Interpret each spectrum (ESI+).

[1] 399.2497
strong (>30%): 199.072 [C6H16O5P+] 299.161 [C12H28O6P+] 399.247 [precursor]
medium (5-30%): 101.094 [C6H13O+] 143.009 [C2H8O5P+] 163.074 [C10H11O2+] 200.075 225.085 [C8H18O5P+] 243.098 [C8H20O6P+] 300.163
ID: Likely Tri(butoxyethyl)phosphate, CCCCOCCOP(=O)(OCCOCCCC)OCCOCCCC (C18H39O7P, [M+H]+). Likely class: Organic phosphoric acids and derivatives. (p = 0.87). Eluted at 6.1 min.
Ranked candidates for C18H39O7P [M+H]+: 0.87 Tri(butoxyethyl)phosphate, CCCCOCCOP(=O)(OCCOCCCC)OCCOCCCC; 0.13 something else

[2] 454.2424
strong (>30%): 177.089 [C11H13O2+]
medium (5-30%): 105.034 [C7H5O+] 115.075 [C6H11O2+] 178.094 315.177 [C16H27O6+] 316.179 377.190 [C21H29O6+ (loss of C2H7NO2)] 437.333
weak (<5%): 106.034 165.089 [C10H13O2+]
ID: Ion C23H36NO8+, likely [M+NH4]+ of C23H32O8; structure open. This scan alone may not settle the call. (p = 0.75). Eluted at 6.0 min.

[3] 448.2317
strong (>30%): 149.059 [C9H9O2+] 163.074 [C10H11O2+]
medium (5-30%): 105.032 [C7H5O+] 106.038 112.122 149.101 164.077 165.081 179.107 [C11H15O2+] 431.209
ID: Ion C24H34NO7+, likely [M+NH4]+ of C24H30O7; structure open. This scan alone may not settle the call. (p = 0.72). Eluted at 6.0 min.

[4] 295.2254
strong (>30%): 179.141 [C12H19O+] 277.214 [C18H29O2+ (loss of H2O)]
medium (5-30%): 121.100 [C9H13+] 135.116 [C10H15+] 136.119 151.112 [C10H15O+] 177.089 180.145 278.218 295.224 [precursor]
ID: Tentatively the lipid FA 18:3;O (C18H30O3, [M+H]+). (p = 0.57). Eluted at 6.0 min.

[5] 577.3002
strong (>30%): 177.090 [C11H13O2+] 577.300 [precursor]
medium (5-30%): 105.032 [C7H5O+] 123.044 [C7H7O2+] 178.093 365.132 377.198 [C21H29O6+] 378.199
weak (<5%): 132.111 201.108
ID: Ion formula probably C31H45O10+. This ion alone may not settle the call. (p = 0.64). Eluted at 6.1 min.

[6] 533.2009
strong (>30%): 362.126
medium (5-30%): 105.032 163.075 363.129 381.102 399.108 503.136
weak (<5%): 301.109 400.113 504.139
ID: [M+H]+ of C26H25FN8O4; best candidate, uncertain: C#CCN(Cc1cc2c(=O)[nH]c(C)nc2cc1C)c1ccc(C(=O)NC(CCc2nn[nH]n2)C(=O)O)c(F)c1. This scan alone may not settle the call. (p = 0.61). Eluted at 6.1 min.
Ranked candidates for C26H25FN8O4 [M+H]+: 0.61 C#CCN(Cc1cc2c(=O)[nH]c(C)nc2cc1C)c1ccc(C(=O)NC(CCc2nn[nH]n2)C(=O)O)c(F)c1; 0.39 something else

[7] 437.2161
strong (>30%): 115.074 [C6H11O2+] 177.089 [C11H13O2+]
medium (5-30%): 105.031 [C7H5O+] 106.036 123.043 [C7H7O2+] 178.094 315.182 [C16H27O6+] 316.179 340.142 377.194 [C21H29O6+ (loss of C2H4O2)]
ID: Ion formula probably C23H33O8+. This ion alone may not settle the call. (p = 0.72). Eluted at 6.0 min.

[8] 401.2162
strong (>30%): 199.072 [C13H11O2+] 299.159 [C19H23O3+] 401.216 [precursor]
medium (5-30%): 101.059 [C5H9O2+] 105.033 [C7H5O+] 163.073 [C10H11O2+] 200.075 201.112 [C10H17O4+] 300.163 399.251
ID: [M+H]+ of C20H32O8; best candidate, uncertain: (AA-BD)2 cylic, O=C1CCCCC(=O)OCCCCOC(=O)CCCCC(=O)OCCCCO1. (p = 0.59). Eluted at 6.1 min.
Ranked candidates for C20H32O8 [M+H]+: 0.59 (AA-BD)2 cylic, O=C1CCCCC(=O)OCCCCOC(=O)CCCCC(=O)OCCCCO1; 0.41 something else

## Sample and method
Sample origin: Homo sapiens
Mass spectrometer: maXis
Preparation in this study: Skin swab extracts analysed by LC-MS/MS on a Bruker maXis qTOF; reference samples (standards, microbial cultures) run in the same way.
Sample: material: skin swab
Data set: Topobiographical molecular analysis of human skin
